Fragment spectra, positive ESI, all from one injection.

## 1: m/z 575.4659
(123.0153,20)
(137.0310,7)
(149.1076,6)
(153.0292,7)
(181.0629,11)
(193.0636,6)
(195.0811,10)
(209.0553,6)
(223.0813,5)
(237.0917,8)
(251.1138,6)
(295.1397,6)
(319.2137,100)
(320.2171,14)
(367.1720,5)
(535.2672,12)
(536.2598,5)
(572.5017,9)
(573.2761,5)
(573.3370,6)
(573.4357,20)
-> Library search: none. No formula scored well. Fragments with one fitting formula: 153.0292 C6H5N2O3+, 149.1076 C9H13N2+. Observed at 7.8 min.

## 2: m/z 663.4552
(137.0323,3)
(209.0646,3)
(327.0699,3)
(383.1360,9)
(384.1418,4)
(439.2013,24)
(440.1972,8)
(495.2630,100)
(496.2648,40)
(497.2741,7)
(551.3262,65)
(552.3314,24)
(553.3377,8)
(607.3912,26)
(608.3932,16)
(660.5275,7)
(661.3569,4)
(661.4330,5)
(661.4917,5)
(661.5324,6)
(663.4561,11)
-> Composition C42H64O4P+; not identified further. This scan alone may not settle the call. Observed at 8.0 min.

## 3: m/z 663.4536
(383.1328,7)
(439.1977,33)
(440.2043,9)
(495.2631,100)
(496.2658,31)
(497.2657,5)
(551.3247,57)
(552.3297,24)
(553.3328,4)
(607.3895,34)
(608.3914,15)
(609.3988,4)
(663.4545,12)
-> Composition C42H64O4P+; not identified further. This scan alone may not settle the call. Observed at 8.0 min.

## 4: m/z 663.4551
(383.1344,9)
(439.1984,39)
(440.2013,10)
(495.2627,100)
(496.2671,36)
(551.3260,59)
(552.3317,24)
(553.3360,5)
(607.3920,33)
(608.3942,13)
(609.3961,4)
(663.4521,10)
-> Composition C42H64O4P+; not identified further. This scan alone may not settle the call. Observed at 8.1 min.

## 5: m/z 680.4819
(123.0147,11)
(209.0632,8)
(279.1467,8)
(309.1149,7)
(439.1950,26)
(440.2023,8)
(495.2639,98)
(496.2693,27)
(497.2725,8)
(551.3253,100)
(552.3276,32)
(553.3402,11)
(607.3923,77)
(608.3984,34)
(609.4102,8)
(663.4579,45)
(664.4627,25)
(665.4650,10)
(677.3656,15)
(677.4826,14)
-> Ion formula probably C42H67NO4P+. Observed at 8.1 min.

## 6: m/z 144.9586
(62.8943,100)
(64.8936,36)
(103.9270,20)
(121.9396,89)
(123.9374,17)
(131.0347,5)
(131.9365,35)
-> Reads as inorganic or metal-containing ion. Observed at 8.2 min.

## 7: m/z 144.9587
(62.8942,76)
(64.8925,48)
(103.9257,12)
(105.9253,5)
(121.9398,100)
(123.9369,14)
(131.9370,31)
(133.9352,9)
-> Reads as inorganic or metal-containing ion. Observed at 8.3 min.

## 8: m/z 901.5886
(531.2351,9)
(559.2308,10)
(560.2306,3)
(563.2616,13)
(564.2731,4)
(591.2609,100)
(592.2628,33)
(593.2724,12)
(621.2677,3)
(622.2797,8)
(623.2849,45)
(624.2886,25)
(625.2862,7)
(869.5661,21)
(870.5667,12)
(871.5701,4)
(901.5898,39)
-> Ion formula probably C56H77N4O6+. This scan alone may not settle the call. Observed at 8.5 min.
Peak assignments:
  591.2609 C35H35N4O5+
  623.2849 C36H39N4O6+
  870.5667 C55H74N4O5+•
  901.5898 precursor

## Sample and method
Sample origin: Moorena bouillonii
Instrument: impact HD
Sample metadata: shrimp association: shrimp; extract: dichloromethane-methanol (2:1); latitude and longitude as deposited: 5.89 N, 162.06 W; material: cyanobacterial biomass; setting: Palmyra Atoll
Dataset: Moorena bouillonii extracts
